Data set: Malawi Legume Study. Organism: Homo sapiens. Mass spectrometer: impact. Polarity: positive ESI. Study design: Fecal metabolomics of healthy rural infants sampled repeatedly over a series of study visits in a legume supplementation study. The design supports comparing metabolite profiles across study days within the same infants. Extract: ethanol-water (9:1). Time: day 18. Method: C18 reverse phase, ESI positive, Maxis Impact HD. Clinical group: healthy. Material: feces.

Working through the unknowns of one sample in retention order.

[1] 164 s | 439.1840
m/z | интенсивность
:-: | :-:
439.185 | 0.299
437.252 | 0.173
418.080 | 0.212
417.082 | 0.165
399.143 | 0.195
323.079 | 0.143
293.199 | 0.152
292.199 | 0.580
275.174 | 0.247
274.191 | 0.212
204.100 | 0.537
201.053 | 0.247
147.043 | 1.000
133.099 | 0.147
Ion formula probably C24H27N2O6+. This scan alone may not settle the call.

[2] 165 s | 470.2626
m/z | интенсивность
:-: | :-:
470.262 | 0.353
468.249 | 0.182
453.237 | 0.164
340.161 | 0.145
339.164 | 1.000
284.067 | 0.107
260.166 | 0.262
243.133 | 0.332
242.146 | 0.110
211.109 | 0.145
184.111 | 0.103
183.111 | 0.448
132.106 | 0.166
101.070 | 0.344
Likely formula C26H35N3O5 ([M+H]+, ion C26H36N3O5+). This scan alone may not settle the call. Confidence 0.89.
Peak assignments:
m/z 101.070 C4H9N2O+
m/z 211.109 C10H15N2O3+
m/z 243.133 C11H19N2O4+
m/z 260.166 C16H22NO2+
m/z 284.067 C14H10N3O4+ (loss of C12H26O)
m/z 453.237 C26H33N2O5+ (loss of NH3)
m/z 470.262 precursor
Structure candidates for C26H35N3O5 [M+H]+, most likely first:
COc1cc(C=CC(=O)NCCCCNCCCNC(=O)CCc2ccc(O)cc2)ccc1O (in silico), p=0.11
COc1cc(C=CC(=O)NCCCNCCCCNC(=O)CCc2ccc(O)cc2)ccc1O (in silico), p=0.06
something else, p=0.83

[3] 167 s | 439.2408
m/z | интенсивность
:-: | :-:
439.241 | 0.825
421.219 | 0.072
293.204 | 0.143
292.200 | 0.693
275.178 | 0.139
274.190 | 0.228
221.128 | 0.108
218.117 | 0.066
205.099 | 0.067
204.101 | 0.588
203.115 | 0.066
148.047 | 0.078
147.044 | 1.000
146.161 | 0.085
Tentatively Dicoumaroyl Spermidine, O=C(C=Cc1ccc(O)cc1)NCCCCNCCCNC(=O)C=Cc1ccc(O)cc1 or a related isomer (C25H31N3O4, [M+H]+). The selected precursor is its M+1 isotope peak. Confidence 0.55.

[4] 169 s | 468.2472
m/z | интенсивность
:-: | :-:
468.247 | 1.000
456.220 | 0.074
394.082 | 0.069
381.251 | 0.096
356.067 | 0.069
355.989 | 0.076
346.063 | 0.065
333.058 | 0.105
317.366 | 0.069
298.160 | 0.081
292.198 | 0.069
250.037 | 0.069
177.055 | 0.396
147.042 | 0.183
The ion is C26H34N3O5+. This scan alone may not settle the call.

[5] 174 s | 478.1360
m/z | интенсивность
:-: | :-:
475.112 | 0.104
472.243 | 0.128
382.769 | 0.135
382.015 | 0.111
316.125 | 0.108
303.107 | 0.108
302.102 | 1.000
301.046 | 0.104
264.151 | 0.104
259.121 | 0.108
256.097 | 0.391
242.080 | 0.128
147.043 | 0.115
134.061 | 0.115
Ion formula probably C22H24NO11+. This scan alone may not settle the call. Confidence 0.90.
Peak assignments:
m/z 134.061 C8H8NO+
m/z 147.043 C9H7O2+
m/z 242.080 C14H12NO3+
m/z 256.097 C15H14NO3+
m/z 302.102 C16H16NO5+ (loss of C6H8O6)

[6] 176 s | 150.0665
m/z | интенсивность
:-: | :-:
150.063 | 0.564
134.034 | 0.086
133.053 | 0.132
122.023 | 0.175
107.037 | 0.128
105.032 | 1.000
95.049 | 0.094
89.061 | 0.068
Likely formula C7H7N3O ([M+H]+, ion C7H8N3O+). Confidence 0.85.
Peak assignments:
m/z 95.049 C6H7O+ (loss of CHN3)
Structure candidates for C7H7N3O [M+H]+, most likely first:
furo[2,3-d]pyridazin-2-ylmethanamine, NCc1cc2cnncc2o1, p=0.12
4-diazocyclohexa-1,5-diene-1-carboxamide, [N-]=[N+]=C1C=CC(C(N)=O)=CC1, p=0.05
2-diazenylbenzamide, N=Nc1ccccc1C(N)=O, p=0.03
something else, p=0.80

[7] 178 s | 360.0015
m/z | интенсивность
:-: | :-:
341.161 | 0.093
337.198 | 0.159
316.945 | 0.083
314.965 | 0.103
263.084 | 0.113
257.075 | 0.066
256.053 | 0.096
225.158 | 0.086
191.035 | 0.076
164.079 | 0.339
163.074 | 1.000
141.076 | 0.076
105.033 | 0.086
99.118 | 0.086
By mass alone: 141.076 C5H9N4O+, 99.118 C7H15+.

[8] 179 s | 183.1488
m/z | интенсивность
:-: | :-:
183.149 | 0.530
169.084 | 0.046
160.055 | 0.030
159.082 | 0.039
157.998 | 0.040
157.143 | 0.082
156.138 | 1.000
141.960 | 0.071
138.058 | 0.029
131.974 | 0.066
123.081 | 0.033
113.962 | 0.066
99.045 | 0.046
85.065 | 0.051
Likely formula C10H18N2O ([M+H]+, ion C10H19N2O+). This scan alone may not settle the call. Confidence 0.86.
Peak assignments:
m/z 85.065 C5H9O+ (loss of C5H10N2)
m/z 156.138 C9H18NO+ (loss of HCN)
m/z 183.149 precursor

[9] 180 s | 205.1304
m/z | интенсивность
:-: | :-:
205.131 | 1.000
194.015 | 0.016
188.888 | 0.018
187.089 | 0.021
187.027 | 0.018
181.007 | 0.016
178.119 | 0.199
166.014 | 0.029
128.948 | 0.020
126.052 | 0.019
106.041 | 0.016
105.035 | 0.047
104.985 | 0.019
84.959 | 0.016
The ion is C10H18N2NaO+. This scan alone may not settle the call. Confidence 0.91.
Peak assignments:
m/z 178.119 C9H17NNaO+ (loss of HCN)
m/z 205.131 precursor

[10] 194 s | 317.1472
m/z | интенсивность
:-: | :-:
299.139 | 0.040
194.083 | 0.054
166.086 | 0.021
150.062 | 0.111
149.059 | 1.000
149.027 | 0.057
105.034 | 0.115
Likely formula C17H20N2O4 ([M+H]+, ion C17H21N2O4+). Confidence 0.78.
Peak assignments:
m/z 105.034 C7H5O+
m/z 149.059 C9H9O2+ (loss of C8H12N2O2)

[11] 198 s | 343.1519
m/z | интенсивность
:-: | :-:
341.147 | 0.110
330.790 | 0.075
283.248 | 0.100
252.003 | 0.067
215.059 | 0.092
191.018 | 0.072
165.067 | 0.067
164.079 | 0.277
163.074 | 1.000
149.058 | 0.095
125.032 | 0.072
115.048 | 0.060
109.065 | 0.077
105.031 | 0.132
[M+H]+ of C20H22O5; probably Di(propylene glycol) dibenzoate, CC(COCC(C)OC(=O)c1ccccc1)OC(=O)c1ccccc1 or a near isomer. Confidence 0.74.
Peak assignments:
m/z 109.065 C7H9O+
m/z 163.074 C10H11O2+ (loss of C10H12O3)
Structure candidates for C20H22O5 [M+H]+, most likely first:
Di(propylene glycol) dibenzoate, CC(COCC(C)OC(=O)c1ccccc1)OC(=O)c1ccccc1, p=0.45
something else, p=0.55

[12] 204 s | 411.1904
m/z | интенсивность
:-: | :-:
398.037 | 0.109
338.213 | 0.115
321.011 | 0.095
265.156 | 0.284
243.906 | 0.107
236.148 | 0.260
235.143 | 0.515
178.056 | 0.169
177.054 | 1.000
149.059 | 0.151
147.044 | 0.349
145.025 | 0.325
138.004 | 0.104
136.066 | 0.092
Likely formula C23H26N2O5 ([M+H]+, ion C23H27N2O5+). Class: Cinnamic acids and derivatives. Confidence 0.74.
Peak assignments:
m/z 145.025 C4H5N2O4+
m/z 147.044 C9H7O2+
m/z 149.059 C9H9O2+
m/z 177.054 C10H9O3+
m/z 235.143 C13H19N2O2+ (loss of C10H8O3)
m/z 265.156 C14H21N2O3+ (loss of C9H6O2)
Structure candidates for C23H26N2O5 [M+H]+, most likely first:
COc1cc(C=CC(=O)NCCCCNC(=O)C=Cc2ccc(O)cc2)ccc1O, p=0.39
Coumaroyl feruloylputrescine, COc1cc(C=CC(=O)N(CCCCN)C(=O)C=Cc2ccc(O)cc2)ccc1O, p=0.04
something else, p=0.57

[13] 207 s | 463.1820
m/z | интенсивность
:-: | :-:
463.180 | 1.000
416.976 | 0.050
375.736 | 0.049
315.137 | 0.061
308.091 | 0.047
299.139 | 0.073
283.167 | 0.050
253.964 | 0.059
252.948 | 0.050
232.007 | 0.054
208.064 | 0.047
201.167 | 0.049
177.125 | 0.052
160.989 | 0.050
Ion formula probably C24H28N2NaO6+. This scan alone may not settle the call.

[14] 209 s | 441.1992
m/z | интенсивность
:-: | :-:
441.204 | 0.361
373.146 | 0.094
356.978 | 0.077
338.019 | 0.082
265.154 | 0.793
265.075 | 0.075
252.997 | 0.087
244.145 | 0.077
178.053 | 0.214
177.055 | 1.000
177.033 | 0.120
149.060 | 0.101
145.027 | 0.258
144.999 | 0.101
Tentatively Diferuloyl putrescine, COc1cc(C=CC(=O)NCCCCNC(=O)C=Cc2ccc(O)c(OC)c2)ccc1O or a related isomer (C24H28N2O6, [M+H]+). Confidence 0.58.
Peak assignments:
m/z 145.027 C9H5O2+
m/z 149.060 C9H9O2+
m/z 177.055 C10H9O3+
m/z 265.154 C14H21N2O3+ (loss of C10H8O3)
m/z 441.204 precursor
Structure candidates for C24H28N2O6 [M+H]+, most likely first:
Diferuloyl putrescine, COc1cc(C=CC(=O)NCCCCNC(=O)C=Cc2ccc(O)c(OC)c2)ccc1O, p=0.44
something else, p=0.56

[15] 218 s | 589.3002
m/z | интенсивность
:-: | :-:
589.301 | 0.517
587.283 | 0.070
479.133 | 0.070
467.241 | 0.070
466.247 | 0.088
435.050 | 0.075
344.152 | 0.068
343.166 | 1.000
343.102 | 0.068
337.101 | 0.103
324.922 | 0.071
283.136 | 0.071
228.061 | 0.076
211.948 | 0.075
Tentatively C=CC1=C(C)C(CC2=NC(=Cc3[nH]c(CC4NC(=O)C(C)=C4CC)c(C)c3CCC(=O)O)C(CCC(=O)O)=C2C)NC1=O (C33H40N4O6, [M+H]+). This scan alone may not settle the call. Confidence 0.56.
Peak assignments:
m/z 228.061 C8H10N3O5+
m/z 343.102 C16H15N4O5+
m/z 343.166 C19H23N2O4+
m/z 589.301 precursor
Structure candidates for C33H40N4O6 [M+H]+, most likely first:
C=CC1=C(C)C(CC2=NC(=Cc3[nH]c(CC4NC(=O)C(C)=C4CC)c(C)c3CCC(=O)O)C(CCC(=O)O)=C2C)NC1=O, p=0.56
something else, p=0.44

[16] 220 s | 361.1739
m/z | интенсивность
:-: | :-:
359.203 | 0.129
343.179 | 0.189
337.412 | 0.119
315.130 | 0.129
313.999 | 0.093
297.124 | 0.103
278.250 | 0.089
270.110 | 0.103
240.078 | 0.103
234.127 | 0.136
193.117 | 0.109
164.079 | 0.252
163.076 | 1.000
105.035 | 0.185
Likely formula C19H24N2O5 ([M+H]+, ion C19H25N2O5+). This scan alone may not settle the call. Confidence 0.71.
Peak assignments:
m/z 163.076 C10H11O2+ (loss of C9H14N2O3)
m/z 193.117 C7H17N2O4+ (loss of C12H8O)
m/z 234.127 C17H16N+ (loss of C2H9NO5)
m/z 297.124 C17H17N2O3+ (loss of C2H8O2)
Structure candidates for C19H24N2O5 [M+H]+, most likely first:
CCOC(=O)C(=NO)C1=NC2(CCCC2)Cc2cc(OC)c(OC)cc21, p=0.25
CCOC(=O)c1cnc2c(OC)cccc2c1NCCCCCC(=O)O, p=0.10
something else, p=0.65

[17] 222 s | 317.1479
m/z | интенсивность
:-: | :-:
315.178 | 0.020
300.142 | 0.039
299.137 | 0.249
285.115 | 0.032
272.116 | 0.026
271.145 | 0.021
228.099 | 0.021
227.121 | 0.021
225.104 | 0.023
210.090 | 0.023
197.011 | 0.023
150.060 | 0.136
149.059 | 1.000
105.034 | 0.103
Likely formula C17H20N2O4 ([M+H]+, ion C17H21N2O4+). Confidence 0.79.
Peak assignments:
m/z 105.034 C7H5O+
m/z 149.059 C9H9O2+ (loss of C8H12N2O2)
m/z 299.137 C17H19N2O3+ (loss of H2O)

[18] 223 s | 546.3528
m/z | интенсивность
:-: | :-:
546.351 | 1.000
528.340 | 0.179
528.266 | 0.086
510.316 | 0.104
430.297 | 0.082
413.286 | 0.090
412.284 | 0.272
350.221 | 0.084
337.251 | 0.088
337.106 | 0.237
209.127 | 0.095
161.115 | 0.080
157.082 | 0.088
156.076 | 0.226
Ion formula probably C30H48N3O6+. This scan alone may not settle the call. Confidence 0.79.
Peak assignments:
m/z 156.076 C6H10N3O2+
m/z 209.127 C11H17N2O2+
m/z 412.284 C26H38NO3+ (loss of C4H10N2O3)
m/z 430.297 C26H40NO4+ (loss of C4H8N2O2)
m/z 528.340 C30H46N3O5+ (loss of H2O)
m/z 546.351 precursor

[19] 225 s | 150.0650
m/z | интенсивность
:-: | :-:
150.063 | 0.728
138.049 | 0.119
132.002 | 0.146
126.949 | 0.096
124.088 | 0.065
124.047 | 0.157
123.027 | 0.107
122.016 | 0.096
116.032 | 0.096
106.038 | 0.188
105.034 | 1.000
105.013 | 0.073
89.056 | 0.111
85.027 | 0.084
Ion formula probably C7H8N3O+. This spectrum alone may not be enough to confirm it.

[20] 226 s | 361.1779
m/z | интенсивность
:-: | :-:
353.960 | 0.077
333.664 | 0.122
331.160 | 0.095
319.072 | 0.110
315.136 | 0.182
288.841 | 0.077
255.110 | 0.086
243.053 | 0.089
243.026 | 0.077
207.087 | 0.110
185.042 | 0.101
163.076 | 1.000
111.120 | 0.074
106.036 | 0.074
Likely formula C19H24N2O5 ([M+H]+, ion C19H25N2O5+). This scan alone may not settle the call. Confidence 0.72.
Peak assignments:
m/z 163.076 C10H11O2+ (loss of C9H14N2O3)
m/z 315.136 C17H19N2O4+ (loss of C2H6O)
Structure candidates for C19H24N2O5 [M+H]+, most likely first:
CCOC(=O)C(=NO)C1=NC2(CCCC2)Cc2cc(OC)c(OC)cc21, p=0.23
CCOC(=O)c1cnc2c(OC)cccc2c1NCCCCCC(=O)O, p=0.16
something else, p=0.61

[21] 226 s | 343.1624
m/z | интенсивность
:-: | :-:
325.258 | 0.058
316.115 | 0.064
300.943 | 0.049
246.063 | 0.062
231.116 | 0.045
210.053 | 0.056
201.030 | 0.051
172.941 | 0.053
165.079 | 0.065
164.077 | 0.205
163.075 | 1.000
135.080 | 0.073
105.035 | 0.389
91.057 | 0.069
Ion formula probably C14H23N4O6+. Possibly formed in the source. Confidence 0.78.
Peak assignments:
m/z 105.035 C7H5O+
m/z 135.080 C9H11O+
m/z 163.075 C10H11O2+ (loss of C4H12N4O4)

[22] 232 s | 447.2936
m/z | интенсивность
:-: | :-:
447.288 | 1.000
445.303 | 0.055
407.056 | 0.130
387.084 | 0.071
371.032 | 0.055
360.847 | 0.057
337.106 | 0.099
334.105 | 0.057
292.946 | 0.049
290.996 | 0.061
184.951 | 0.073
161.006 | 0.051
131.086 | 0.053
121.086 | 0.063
By mass alone: 131.086 C10H11+, 121.086 C5H13O3+.

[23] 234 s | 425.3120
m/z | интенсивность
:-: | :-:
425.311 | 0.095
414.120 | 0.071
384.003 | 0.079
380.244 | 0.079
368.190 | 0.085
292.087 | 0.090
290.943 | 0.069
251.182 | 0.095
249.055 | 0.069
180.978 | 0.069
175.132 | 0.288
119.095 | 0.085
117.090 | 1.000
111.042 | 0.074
Tentatively PPG (7), CC(O)COC(C)COC(C)COC(C)COC(C)COC(C)COC(C)CO (C21H44O8, [M+H]+). Class: Organooxygen compounds. Confidence 0.63.
Peak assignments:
m/z 117.090 C6H13O2+
m/z 175.132 C9H19O3+
m/z 425.311 precursor
Structure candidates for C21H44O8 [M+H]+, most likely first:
PPG (7), CC(O)COC(C)COC(C)COC(C)COC(C)COC(C)COC(C)CO, p=0.63
CC(O)COCC(C)OCC(C)OCC(C)OCC(C)OCC(C)OCC(C)O, p=0.07
something else, p=0.30

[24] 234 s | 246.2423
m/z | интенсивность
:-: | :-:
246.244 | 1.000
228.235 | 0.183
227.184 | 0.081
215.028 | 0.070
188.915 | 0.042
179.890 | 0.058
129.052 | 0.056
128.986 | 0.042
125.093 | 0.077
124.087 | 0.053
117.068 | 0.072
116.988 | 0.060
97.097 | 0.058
Ion formula probably C14H32NO2+. This scan alone may not settle the call.

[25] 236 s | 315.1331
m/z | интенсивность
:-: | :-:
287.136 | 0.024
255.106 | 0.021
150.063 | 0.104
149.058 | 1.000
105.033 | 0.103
The ion is C17H19N2O4+. This scan alone may not settle the call.

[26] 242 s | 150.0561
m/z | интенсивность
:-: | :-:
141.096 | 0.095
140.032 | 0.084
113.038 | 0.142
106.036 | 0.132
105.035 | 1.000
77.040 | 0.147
Neutral losses: CH3NO to 105.035. By mass alone: 77.040 C6H5+. Formula candidates: C8H8NO2+ 0.46.

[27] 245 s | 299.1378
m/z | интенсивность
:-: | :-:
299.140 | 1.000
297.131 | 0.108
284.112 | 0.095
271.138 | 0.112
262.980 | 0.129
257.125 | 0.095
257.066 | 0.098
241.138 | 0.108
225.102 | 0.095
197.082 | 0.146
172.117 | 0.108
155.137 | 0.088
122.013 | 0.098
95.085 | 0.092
Ion formula probably C17H19N2O3+. This scan alone may not settle the call.

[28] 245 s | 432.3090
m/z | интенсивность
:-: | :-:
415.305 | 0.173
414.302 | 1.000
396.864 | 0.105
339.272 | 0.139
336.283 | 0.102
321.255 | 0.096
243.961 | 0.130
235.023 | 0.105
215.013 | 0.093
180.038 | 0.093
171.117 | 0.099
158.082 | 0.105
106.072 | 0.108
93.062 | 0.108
Ion formula probably C26H42NO4+. Confidence 0.82.
Peak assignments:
m/z 158.082 C7H12NO3+
m/z 171.117 C13H15+
m/z 321.255 C24H33+ (loss of C2H9NO4)
m/z 414.302 C26H40NO3+ (loss of H2O)

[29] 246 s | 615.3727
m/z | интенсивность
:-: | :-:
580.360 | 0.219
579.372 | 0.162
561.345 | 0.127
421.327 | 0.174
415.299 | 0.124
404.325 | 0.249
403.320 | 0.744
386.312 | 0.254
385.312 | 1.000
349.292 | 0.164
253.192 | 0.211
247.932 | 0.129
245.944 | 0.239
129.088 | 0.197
Ion formula probably C32H55O11+.
